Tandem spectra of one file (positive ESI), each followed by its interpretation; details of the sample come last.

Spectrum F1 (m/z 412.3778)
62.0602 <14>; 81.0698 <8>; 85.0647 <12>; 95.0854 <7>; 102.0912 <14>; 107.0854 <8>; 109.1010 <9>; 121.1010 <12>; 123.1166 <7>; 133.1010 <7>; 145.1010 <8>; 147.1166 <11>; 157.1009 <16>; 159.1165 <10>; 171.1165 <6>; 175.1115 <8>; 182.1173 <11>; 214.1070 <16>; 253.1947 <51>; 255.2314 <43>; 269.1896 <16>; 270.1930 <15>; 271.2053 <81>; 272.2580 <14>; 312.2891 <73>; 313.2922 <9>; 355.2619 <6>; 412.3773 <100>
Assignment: C25H50NO3+; most likely C25H49NO3 as [M+H]+. No structure assigned. This scan alone may not settle the call. (p = 0.81). Retention 6.6 min.
Structure candidates for C25H49NO3 [M+H]+, most likely first: CCCCCCCCCCCCCC(=O)OCCN1C(C)(C)CC(O)CC1(C)C (in silico) (0.15) | other (0.85)
Assigned peaks: 62.0602: C2H8NO+ | 81.0698: C6H9+ | 85.0647: C5H9O+ | 95.0854: C7H11+ | 102.0912: C5H12NO+ | 107.0854: C8H11+ | 109.1010: C8H13+ | 123.1166: C9H15+ | 133.1010: C10H13+ | 145.1010: C11H13+ | 147.1166: C11H15+ | 157.1009: C12H13+ | 159.1165: C12H15+ | 171.1165: C13H15+ | 175.1115: C12H15O+ | 182.1173: C10H16NO2+ | 255.2314: C16H31O2+ (C9H19NO lost) | 272.2580: C16H34NO2+ (C9H16O lost) | 312.2891: C19H38NO2+ (C6H12O lost) | 412.3773: C25H50NO3+ (precursor)

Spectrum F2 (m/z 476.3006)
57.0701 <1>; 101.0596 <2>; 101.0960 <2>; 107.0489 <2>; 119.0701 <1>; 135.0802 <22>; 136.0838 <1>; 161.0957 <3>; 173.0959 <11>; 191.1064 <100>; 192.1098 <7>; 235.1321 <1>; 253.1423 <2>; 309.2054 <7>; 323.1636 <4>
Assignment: Likely CCCCOCCOCC(O)COc1ccc(C(C)(C)c2ccc(OCC3CO3)cc2)cc1 (C27H38O6, [M+NH4]+). Likely class: Benzene and substituted derivatives. (p = 0.78). Retention 6.7 min.
Structure candidates for C27H38O6 [M+NH4]+, most likely first: CCCCOCCOCC(O)COc1ccc(C(C)(C)c2ccc(OCC3CO3)cc2)cc1 (0.78) | other (0.22)
Assigned peaks: 135.0802: C9H11O+ | 173.0959: C12H13O+ | 191.1064: C12H15O2+ (piece *C(C)(C)c1ccc(OCC2CO2)cc1) | 309.2054: C18H29O4+ (piece *C(C)(C)c1ccc(OCC(O)COCCOCCCC)cc1)

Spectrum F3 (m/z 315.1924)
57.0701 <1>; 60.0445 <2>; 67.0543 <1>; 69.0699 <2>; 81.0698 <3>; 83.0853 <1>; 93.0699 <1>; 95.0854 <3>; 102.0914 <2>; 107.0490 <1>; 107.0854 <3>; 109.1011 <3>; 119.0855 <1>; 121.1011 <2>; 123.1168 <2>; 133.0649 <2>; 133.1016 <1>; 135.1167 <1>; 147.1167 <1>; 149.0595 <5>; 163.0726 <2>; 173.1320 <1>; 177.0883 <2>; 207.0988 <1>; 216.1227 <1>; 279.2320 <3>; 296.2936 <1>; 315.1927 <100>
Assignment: C18H28NaO3+; most likely C18H28O3 as [M+Na]+. No structure assigned. This scan alone may not settle the call. (p = 0.73). Retention 6.6 min.
Assigned peaks: 57.0701: C4H9+ | 67.0543: C5H7+ | 69.0699: C5H9+ | 81.0698: C6H9+ | 83.0853: C6H11+ | 93.0699: C7H9+ | 95.0854: C7H11+ | 107.0490: C7H7O+ | 107.0854: C8H11+ | 109.1011: C8H13+ | 119.0855: C9H11+ (C9H17NaO3 lost) | 123.1168: C9H15+ (C9H13NaO3 lost) | 133.0649: C9H9O+ (C9H19NaO2 lost) | 133.1016: C10H13+ (C8H15NaO3 lost) | 135.1167: C10H15+ (C8H13NaO3 lost) | 147.1167: C11H15+ (C7H13NaO3 lost) | 149.0595: C9H9O2+ (C9H19NaO lost) | 163.0726: C8H12NaO2+ (C10H16O lost) | 173.1320: C13H17+ (C5H11NaO3 lost) | 177.0883: C9H14NaO2+ (C9H14O lost) | 207.0988: C10H16NaO3+ (C8H12 lost) | 315.1927: C18H28NaO3+ (precursor)

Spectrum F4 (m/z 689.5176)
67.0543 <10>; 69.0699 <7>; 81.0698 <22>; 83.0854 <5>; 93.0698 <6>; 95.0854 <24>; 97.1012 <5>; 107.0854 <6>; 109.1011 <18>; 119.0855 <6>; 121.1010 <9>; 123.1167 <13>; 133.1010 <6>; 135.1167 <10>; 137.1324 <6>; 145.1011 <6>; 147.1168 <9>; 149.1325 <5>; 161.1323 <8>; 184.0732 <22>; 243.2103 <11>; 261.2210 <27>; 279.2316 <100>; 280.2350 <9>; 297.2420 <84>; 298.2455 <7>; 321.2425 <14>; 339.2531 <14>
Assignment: Ranked ion formulas (unconfirmed): C38H73O10+ (score 0.57, explains 93%). The first would be C38H72O10 as [M+H]+. Assuming C38H73O10+: fragments: 339.2531 C20H35O4+, 321.2425 C20H33O3+, 297.2420 C18H33O3+, 279.2316 C18H31O2+, 261.2210 C18H29O+, 243.2103 C18H27+, 161.1323 C12H17+, 149.1325 C11H17+, 147.1168 C11H15+, 145.1011 C11H13+, 137.1324 C10H17+, 135.1167 C10H15+, 133.1010 C10H13+, 123.1167 C9H15+, 119.0855 C9H11+, 109.1011 C8H13+, 107.0854 C8H11+, 97.1012 C7H13+, 95.0854 C7H11+, 93.0698 C7H9+, 83.0854 C6H11+, 81.0698 C6H9+, 69.0699 C5H9+, 67.0543 C5H7+. Retention 6.7 min.

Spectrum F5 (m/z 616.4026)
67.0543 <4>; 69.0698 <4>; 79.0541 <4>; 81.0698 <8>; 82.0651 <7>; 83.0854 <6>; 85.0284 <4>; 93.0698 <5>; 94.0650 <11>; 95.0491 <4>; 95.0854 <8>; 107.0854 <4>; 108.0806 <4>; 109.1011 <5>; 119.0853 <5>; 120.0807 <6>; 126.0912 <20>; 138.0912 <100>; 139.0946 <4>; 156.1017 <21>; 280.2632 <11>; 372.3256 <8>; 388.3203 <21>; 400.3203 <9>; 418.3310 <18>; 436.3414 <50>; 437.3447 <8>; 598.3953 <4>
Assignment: C32H58NO10+; most likely C32H57NO10 as [M+H]+. No structure assigned. (p = 0.89). Retention 6.7 min.
Assigned peaks: 67.0543: C5H7+ | 69.0698: C5H9+ | 81.0698: C6H9+ | 82.0651: C5H8N+ | 83.0854: C6H11+ | 85.0284: C4H5O2+ | 93.0698: C7H9+ | 94.0650: C6H8N+ | 95.0491: C6H7O+ | 95.0854: C7H11+ | 109.1011: C8H13+ | 119.0853: C9H11+ | 120.0807: C8H10N+ | 126.0912: C7H12NO+ | 138.0912: C8H12NO+ | 156.1017: C8H14NO2+ | 280.2632: C18H34NO+ | 372.3256: C25H42NO+ | 388.3203: C25H42NO2+ | 418.3310: C26H44NO3+ (C6H14O7 lost) | 436.3414: C26H46NO4+ (C6H12O6 lost) | 598.3953: C32H56NO9+ (H2O lost)

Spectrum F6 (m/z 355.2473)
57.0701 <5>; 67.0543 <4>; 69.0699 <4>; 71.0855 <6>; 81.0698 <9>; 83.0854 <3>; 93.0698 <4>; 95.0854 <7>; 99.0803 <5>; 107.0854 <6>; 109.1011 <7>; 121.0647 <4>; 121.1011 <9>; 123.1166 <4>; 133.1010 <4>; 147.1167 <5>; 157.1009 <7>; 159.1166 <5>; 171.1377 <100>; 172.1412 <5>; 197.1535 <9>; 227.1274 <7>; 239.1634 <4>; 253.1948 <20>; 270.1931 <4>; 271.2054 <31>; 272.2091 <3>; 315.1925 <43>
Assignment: Tentative composition C20H35O5+. (p = 0.71). Retention 6.6 min.
Assigned peaks: 57.0701: C4H9+ | 69.0699: C5H9+ | 71.0855: C5H11+ | 81.0698: C6H9+ | 93.0698: C7H9+ | 95.0854: C7H11+ | 99.0803: C6H11O+ | 107.0854: C8H11+ | 109.1011: C8H13+ | 133.1010: C10H13+ | 147.1167: C11H15+ | 157.1009: C12H13+ (C8H22O5 lost) | 159.1166: C12H15+ (C8H20O5 lost) | 171.1377: C10H19O2+ (C10H16O3 lost) | 197.1535: C12H21O2+ (C8H14O3 lost) | 227.1274: C12H19O4+ (C8H16O lost) | 253.1948: C19H25+ (CH10O5 lost) | 271.2054: C19H27O+ (CH8O4 lost)

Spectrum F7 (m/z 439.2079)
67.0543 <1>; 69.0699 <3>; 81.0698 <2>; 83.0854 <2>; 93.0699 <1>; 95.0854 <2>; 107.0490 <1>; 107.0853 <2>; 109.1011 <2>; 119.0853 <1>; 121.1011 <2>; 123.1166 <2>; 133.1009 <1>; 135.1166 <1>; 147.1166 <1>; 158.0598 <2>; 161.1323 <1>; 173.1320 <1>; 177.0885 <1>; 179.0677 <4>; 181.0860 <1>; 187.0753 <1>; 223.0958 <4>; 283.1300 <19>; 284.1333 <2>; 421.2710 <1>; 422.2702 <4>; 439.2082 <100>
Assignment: Tentative composition C24H32NaO6+. (p = 0.72). Retention 6.6 min.
Assigned peaks: 67.0543: C5H7+ | 69.0699: C5H9+ | 81.0698: C6H9+ | 83.0854: C6H11+ | 93.0699: C7H9+ | 95.0854: C7H11+ | 107.0490: C7H7O+ | 107.0853: C8H11+ | 109.1011: C8H13+ | 119.0853: C9H11+ | 123.1166: C9H15+ | 133.1009: C10H13+ | 135.1166: C10H15+ | 147.1166: C11H15+ | 161.1323: C12H17+ | 173.1320: C13H17+ | 177.0885: C9H14NaO2+ | 179.0677: C8H12NaO3+ | 181.0860: C10H13O3+ | 187.0753: C12H11O2+ | 223.0958: C12H15O4+ | 283.1300: C16H20NaO3+ (C8H12O3 lost) | 439.2082: C24H32NaO6+ (precursor)

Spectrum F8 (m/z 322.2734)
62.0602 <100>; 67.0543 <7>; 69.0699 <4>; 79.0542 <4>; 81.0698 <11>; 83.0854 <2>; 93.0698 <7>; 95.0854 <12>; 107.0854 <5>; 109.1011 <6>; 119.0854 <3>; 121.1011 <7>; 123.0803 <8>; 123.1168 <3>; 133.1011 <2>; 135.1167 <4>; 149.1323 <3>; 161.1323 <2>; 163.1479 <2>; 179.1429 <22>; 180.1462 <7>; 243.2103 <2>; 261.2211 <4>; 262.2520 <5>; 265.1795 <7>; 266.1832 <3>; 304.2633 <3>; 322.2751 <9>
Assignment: Tentatively the lipid NAE 18:3 (C20H35NO2, [M+H]+). (p = 0.95). Retention 6.7 min.
Assigned peaks: 62.0602: C2H8NO+ | 67.0543: C5H7+ | 69.0699: C5H9+ | 81.0698: C6H9+ | 93.0698: C7H9+ | 95.0854: C7H11+ | 107.0854: C8H11+ | 109.1011: C8H13+ | 123.0803: C8H11O+ (C12H25NO lost) | 179.1429: C12H19O+ (C8H17NO lost) | 261.2211: C18H29O+ (C2H7NO lost) | 262.2520: C18H32N+ (C2H4O2 lost) | 322.2751: C20H36NO2+ (precursor)

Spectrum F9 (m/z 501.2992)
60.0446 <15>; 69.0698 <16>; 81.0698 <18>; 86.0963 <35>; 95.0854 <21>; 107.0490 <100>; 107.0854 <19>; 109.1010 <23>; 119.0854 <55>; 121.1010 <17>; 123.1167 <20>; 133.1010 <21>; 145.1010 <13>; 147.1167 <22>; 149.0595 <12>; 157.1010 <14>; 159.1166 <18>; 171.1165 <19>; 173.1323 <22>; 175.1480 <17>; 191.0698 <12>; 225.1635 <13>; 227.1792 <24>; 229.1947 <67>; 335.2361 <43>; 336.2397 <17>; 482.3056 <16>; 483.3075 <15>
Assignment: By mass alone: 173.1323 C13H17+, 171.1165 C13H15+, 159.1166 C12H15+, 157.1010 C12H13+, 147.1167 C11H15+, 145.1010 C11H13+, 133.1010 C10H13+, 123.1167 C9H15+, 119.0854 C9H11+, 109.1010 C8H13+, 107.0854 C8H11+, 107.0490 C7H7O+, 95.0854 C7H11+, 86.0963 C5H12N+, 81.0698 C6H9+, 69.0698 C5H9+, 60.0446 C2H6NO+. Ranked ion formulas (unconfirmed): C25H45N2O6S+ (score 0.21, explains 96%). Retention 6.7 min.

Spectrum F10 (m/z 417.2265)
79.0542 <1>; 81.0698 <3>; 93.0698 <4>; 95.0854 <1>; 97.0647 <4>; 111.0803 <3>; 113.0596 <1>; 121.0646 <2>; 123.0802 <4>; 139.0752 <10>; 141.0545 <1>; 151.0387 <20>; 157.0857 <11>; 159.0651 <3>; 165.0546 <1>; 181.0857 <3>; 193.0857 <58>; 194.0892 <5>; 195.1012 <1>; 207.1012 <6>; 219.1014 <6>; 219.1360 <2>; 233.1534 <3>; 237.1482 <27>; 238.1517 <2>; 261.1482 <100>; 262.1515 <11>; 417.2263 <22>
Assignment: C24H33O6+; most likely C24H32O6 as [M+H]+. No structure assigned. (p = 0.85). Retention 6.6 min.
Assigned peaks: 139.0752: C8H11O2+ | 151.0387: C8H7O3+ | 157.0857: C8H13O3+ | 193.0857: C11H13O3+ | 207.1012: C12H15O3+ | 219.1014: C13H15O3+ (C11H18O3 lost) | 237.1482: C14H21O3+ (C10H12O3 lost) | 261.1482: C16H21O3+ (C8H12O3 lost) | 417.2263: C24H33O6+ (precursor)

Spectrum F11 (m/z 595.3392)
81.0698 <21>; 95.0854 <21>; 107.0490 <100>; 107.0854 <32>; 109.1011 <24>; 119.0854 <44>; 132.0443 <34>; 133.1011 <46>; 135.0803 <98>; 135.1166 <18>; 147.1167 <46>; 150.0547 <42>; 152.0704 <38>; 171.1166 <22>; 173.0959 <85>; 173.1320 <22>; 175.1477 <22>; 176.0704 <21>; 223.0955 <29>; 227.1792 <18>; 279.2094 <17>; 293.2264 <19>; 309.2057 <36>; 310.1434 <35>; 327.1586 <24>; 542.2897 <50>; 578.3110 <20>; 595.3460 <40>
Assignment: Tentative composition C34H47N2O7+. Another ion of the same compound would help confirm this. (p = 0.54). Retention 6.7 min.
Assigned peaks: 81.0698: C6H9+ | 95.0854: C7H11+ | 107.0490: C7H7O+ | 107.0854: C8H11+ | 109.1011: C8H13+ | 119.0854: C9H11+ | 132.0443: C8H6NO+ | 133.1011: C10H13+ | 135.0803: C9H11O+ | 135.1166: C10H15+ | 147.1167: C11H15+ | 150.0547: C8H8NO2+ | 152.0704: C8H10NO2+ | 171.1166: C13H15+ | 173.0959: C12H13O+ | 173.1320: C13H17+ | 175.1477: C13H19+ | 176.0704: C10H10NO2+ | 223.0955: C12H15O4+ | 227.1792: C17H23+ | 293.2264: C22H29+ | 309.2057: C18H29O4+ | 310.1434: C19H20NO3+ | 327.1586: C20H23O4+ | 542.2897: C34H40NO5+ (2 H2O + NH3 lost) | 578.3110: C34H44NO7+ (NH3 lost)

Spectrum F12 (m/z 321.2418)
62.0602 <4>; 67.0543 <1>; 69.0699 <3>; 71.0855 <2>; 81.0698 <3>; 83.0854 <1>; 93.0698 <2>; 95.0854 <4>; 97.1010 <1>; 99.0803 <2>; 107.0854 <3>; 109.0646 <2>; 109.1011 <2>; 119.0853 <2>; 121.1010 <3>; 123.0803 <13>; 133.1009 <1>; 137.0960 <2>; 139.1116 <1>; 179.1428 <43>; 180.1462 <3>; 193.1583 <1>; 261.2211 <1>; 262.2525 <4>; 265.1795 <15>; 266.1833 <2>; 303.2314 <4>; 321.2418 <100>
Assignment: Tentatively the lipid FA 20:4;O (C20H32O3, [M+H]+). (p = 0.53). Retention 6.7 min.
Assigned peaks: 69.0699: C5H9+ | 71.0855: C5H11+ | 81.0698: C6H9+ | 93.0698: C7H9+ | 95.0854: C7H11+ | 99.0803: C6H11O+ | 107.0854: C8H11+ | 109.0646: C7H9O+ | 109.1011: C8H13+ | 119.0853: C9H11+ | 123.0803: C8H11O+ (C12H22O2 lost) | 179.1428: C12H19O+ (C8H14O2 lost) | 265.1795: C16H25O3+ (C4H8 lost) | 303.2314: C20H31O2+ (H2O lost) | 321.2418: C20H33O3+ (precursor)

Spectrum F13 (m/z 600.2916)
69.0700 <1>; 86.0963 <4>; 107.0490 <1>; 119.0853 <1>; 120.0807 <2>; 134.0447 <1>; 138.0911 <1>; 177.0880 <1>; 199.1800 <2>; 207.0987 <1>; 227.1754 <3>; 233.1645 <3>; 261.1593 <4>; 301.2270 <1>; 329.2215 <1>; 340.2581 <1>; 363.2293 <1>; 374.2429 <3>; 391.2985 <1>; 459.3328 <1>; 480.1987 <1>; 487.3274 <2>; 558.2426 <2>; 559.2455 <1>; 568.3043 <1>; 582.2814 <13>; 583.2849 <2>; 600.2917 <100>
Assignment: C34H43NNaO7+; most likely C34H43NO7 as [M+Na]+. No structure assigned. This scan alone may not settle the call. (p = 0.86). Retention 6.6 min.
Assigned peaks: 69.0700: C5H9+ | 86.0963: C5H12N+ | 107.0490: C7H7O+ | 119.0853: C9H11+ | 120.0807: C8H10N+ | 134.0447: C4H8NO4+ | 138.0911: C8H12NO+ | 177.0880: C9H14NaO2+ | 207.0987: C10H16NaO3+ | 363.2293: C23H32NaO2+ | 374.2429: C21H35NaO4+• | 391.2985: C28H39O+ | 480.1987: C25H31NNaO7+ (C9H12 lost) | 582.2814: C34H41NNaO6+ (H2O lost) | 600.2917: C34H43NNaO7+ (precursor)

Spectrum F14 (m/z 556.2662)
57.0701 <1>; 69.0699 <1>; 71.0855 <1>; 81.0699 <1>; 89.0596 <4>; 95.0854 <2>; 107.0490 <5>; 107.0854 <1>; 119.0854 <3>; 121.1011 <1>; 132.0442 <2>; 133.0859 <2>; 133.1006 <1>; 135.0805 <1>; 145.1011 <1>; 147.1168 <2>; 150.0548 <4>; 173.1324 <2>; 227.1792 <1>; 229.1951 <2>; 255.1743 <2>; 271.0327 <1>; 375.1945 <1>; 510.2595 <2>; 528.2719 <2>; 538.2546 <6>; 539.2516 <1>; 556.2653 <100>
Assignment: Neutral losses: H2O to 538.2546, CO to 528.2719, CH2O2 to 510.2595. Ranked ion formulas (unconfirmed): C27H43NO9P+ (score 0.70, explains 100%); C29H38N3O8+ (score 0.14, explains 96%). The first would be C27H42NO9P as [M+H]+. Assuming C27H43NO9P+: fragment formulas: 538.2546 C27H41NO8P+, 528.2719 C26H43NO8P+, 510.2595 C26H41NO7P+, 375.1945 C25H27O3+, 255.1743 C18H23O+, 229.1951 C17H25+, 227.1792 C17H23+, 173.1324 C13H17+, 150.0548 C8H8NO2+, 147.1168 C11H15+, 145.1011 C11H13+, 135.0805 C9H11O+, 133.1006 C10H13+, 133.0859 C6H13O3+, 132.0442 C8H6NO+, 119.0854 C9H11+, 107.0854 C8H11+, 107.0490 C7H7O+, 95.0854 C7H11+, 89.0596 C4H9O2+, 81.0699 C6H9+, 71.0855 C5H11+, 69.0699 C5H9+, 57.0701 C4H9+. Retention 6.7 min.

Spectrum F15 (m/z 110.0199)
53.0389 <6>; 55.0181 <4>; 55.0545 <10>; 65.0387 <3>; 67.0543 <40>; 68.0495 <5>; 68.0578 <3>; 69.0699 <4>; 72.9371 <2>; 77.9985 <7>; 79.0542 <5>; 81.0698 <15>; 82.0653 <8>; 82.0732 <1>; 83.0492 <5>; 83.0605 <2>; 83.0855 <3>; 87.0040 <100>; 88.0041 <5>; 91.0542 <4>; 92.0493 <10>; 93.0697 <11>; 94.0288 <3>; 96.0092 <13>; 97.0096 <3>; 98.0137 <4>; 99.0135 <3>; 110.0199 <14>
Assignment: No confident match or formula. Retention 6.7 min.

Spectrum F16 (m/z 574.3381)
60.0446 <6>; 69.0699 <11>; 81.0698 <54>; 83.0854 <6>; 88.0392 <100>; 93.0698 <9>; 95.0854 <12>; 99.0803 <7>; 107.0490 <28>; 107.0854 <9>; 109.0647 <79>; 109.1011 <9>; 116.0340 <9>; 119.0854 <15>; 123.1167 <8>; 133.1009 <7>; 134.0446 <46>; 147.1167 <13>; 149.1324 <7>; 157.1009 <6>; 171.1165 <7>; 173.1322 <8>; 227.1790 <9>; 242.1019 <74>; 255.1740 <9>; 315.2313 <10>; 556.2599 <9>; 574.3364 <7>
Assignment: Tentative composition C32H48NO8+. (p = 0.77). Retention 6.7 min.
Assigned peaks: 60.0446: C2H6NO+ | 69.0699: C5H9+ | 81.0698: C6H9+ | 83.0854: C6H11+ | 88.0392: C3H6NO2+ | 93.0698: C7H9+ | 95.0854: C7H11+ | 99.0803: C6H11O+ | 107.0490: C7H7O+ | 107.0854: C8H11+ | 109.0647: C7H9O+ | 109.1011: C8H13+ | 116.0340: C4H6NO3+ | 119.0854: C9H11+ | 123.1167: C9H15+ | 133.1009: C10H13+ | 134.0446: C4H8NO4+ | 147.1167: C11H15+ | 149.1324: C11H17+ | 157.1009: C12H13+ | 171.1165: C13H15+ | 173.1322: C13H17+ | 227.1790: C17H23+ | 242.1019: C11H16NO5+ | 255.1740: C18H23O+ | 315.2313: C21H31O2+ | 574.3364: C32H48NO8+ (precursor)

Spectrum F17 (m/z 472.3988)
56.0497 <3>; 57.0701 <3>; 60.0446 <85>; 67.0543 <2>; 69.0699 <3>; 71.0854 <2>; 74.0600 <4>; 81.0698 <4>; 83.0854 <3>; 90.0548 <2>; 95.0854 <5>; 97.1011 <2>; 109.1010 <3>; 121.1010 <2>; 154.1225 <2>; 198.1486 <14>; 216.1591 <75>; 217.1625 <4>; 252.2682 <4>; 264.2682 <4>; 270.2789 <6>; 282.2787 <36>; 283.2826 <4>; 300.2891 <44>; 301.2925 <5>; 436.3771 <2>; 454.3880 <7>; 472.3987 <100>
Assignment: Tentatively the lipid Cer 27:1;O4 (C27H53NO5, [M+H]+). (p = 0.68). Retention 6.7 min.
Assigned peaks: 60.0446: C2H6NO+ | 69.0699: C5H9+ | 74.0600: C3H8NO+ | 81.0698: C6H9+ | 95.0854: C7H11+ | 198.1486: C11H20NO2+ | 216.1591: C11H22NO3+ | 252.2682: C17H34N+ | 264.2682: C18H34N+ | 270.2789: C17H36NO+ | 282.2787: C18H36NO+ (C9H18O4 lost) | 300.2891: C18H38NO2+ (C9H16O3 lost) | 454.3880: C27H52NO4+ (H2O lost) | 472.3987: C27H54NO5+ (precursor)

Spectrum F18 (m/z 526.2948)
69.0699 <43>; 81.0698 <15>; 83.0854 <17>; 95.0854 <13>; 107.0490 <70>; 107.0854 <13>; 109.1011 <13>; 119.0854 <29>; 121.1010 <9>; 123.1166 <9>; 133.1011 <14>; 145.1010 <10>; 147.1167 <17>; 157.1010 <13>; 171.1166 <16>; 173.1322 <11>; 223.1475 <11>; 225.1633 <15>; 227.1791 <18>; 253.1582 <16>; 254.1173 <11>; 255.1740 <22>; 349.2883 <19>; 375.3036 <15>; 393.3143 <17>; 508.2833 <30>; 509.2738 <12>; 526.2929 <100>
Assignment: Tentative composition C34H40NO4+. This scan alone may not settle the call. (p = 0.86). Retention 6.6 min.
Assigned peaks: 69.0699: C5H9+ | 81.0698: C6H9+ | 83.0854: C6H11+ | 95.0854: C7H11+ | 107.0490: C7H7O+ | 107.0854: C8H11+ | 109.1011: C8H13+ | 119.0854: C9H11+ | 123.1166: C9H15+ | 133.1011: C10H13+ | 145.1010: C11H13+ | 147.1167: C11H15+ | 157.1010: C12H13+ | 171.1166: C13H15+ | 173.1322: C13H17+ | 223.1475: C17H19+ | 225.1633: C17H21+ | 227.1791: C17H23+ | 253.1582: C18H21O+ | 254.1173: C16H16NO2+ | 255.1740: C18H23O+ | 508.2833: C34H38NO3+ (H2O lost) | 526.2929: C34H40NO4+ (precursor)

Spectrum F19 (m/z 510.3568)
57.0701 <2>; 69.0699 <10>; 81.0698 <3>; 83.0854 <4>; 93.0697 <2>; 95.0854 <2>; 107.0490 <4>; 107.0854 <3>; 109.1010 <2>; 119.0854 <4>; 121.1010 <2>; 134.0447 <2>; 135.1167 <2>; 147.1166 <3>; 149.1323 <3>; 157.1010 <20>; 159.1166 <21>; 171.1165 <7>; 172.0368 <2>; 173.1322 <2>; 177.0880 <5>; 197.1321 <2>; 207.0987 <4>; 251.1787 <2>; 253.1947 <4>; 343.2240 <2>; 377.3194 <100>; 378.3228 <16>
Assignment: Tentative composition C32H48NO4+. (p = 0.88). Retention 6.7 min.
Assigned peaks: 69.0699: C5H9+ | 107.0490: C7H7O+ | 157.1010: C12H13+ | 159.1166: C12H15+ | 171.1165: C13H15+ | 377.3194: C28H41+ (C4H7NO4 lost)

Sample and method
Organism or sample type: Alternaria
Mass spectrometer: Q Exactive
Method: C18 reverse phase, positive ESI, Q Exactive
Material: fungal culture extract
Time: 3 weeks
Extract: ethyl acetate
Project: Chemical and Genetic Fungal Diversity
